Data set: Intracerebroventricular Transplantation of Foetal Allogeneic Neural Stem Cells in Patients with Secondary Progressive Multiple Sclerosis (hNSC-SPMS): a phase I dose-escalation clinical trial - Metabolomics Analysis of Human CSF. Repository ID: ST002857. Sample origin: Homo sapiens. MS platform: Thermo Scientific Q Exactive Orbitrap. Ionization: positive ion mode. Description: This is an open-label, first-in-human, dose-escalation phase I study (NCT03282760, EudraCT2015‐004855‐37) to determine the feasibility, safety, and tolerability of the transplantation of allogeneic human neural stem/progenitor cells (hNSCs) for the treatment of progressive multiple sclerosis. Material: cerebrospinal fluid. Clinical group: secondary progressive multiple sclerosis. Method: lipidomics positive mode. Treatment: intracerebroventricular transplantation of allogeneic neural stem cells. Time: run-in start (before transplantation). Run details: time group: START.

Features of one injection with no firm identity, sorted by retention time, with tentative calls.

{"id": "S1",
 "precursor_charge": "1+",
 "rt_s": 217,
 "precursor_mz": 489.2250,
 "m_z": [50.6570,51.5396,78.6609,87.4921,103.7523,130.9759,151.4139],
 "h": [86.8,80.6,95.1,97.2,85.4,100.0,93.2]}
Ion formula C28H34NaO6+; adduct and structure open. Another ion of the same compound would help confirm this. Much of the strong signal is not assigned to this ion.

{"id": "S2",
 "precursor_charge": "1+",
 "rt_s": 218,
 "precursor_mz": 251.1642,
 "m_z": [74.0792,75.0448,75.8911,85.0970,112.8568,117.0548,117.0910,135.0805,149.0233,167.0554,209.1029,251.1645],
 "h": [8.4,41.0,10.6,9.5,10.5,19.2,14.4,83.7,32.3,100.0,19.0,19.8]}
Ion formula probably C15H23O3+.

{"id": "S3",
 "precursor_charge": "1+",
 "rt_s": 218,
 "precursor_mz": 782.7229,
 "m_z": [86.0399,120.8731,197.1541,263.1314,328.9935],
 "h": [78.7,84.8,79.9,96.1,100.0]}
Ion formula probably C48H96NO6+.

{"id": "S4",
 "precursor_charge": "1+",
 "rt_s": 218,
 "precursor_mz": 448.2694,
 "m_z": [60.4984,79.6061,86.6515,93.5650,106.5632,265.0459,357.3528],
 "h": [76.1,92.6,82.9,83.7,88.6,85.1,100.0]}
Ion formula probably C25H38NO6+. A better scan would help confirm this. Much of the strong signal is not assigned to this ion.

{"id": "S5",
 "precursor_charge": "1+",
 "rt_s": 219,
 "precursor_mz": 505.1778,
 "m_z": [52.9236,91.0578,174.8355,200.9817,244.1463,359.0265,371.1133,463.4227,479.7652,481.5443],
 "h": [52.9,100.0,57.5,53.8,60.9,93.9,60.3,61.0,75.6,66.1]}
Likely siloxane background ion. A better scan would help confirm this. Estimated probability 0.93.

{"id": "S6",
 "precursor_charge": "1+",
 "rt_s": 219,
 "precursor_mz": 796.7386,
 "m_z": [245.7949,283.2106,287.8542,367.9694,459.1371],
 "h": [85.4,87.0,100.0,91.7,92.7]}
Ion formula probably C49H98NO6+. Much of the strong signal is not assigned to this ion.

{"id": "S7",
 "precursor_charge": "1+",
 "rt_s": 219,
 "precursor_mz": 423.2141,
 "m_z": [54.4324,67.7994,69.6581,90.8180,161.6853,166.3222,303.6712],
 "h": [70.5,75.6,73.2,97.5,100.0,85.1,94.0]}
Ion formula C24H32NaO5+; adduct and structure open. Another ion of the same compound would help confirm this. Much of the strong signal is not assigned to this ion.

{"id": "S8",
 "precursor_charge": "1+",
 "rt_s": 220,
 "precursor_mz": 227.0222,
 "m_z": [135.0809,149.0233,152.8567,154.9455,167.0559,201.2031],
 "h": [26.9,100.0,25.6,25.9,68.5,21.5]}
Likely siloxane background ion. A better scan would help confirm this. Estimated probability 0.93. The spectrum may be mixed.
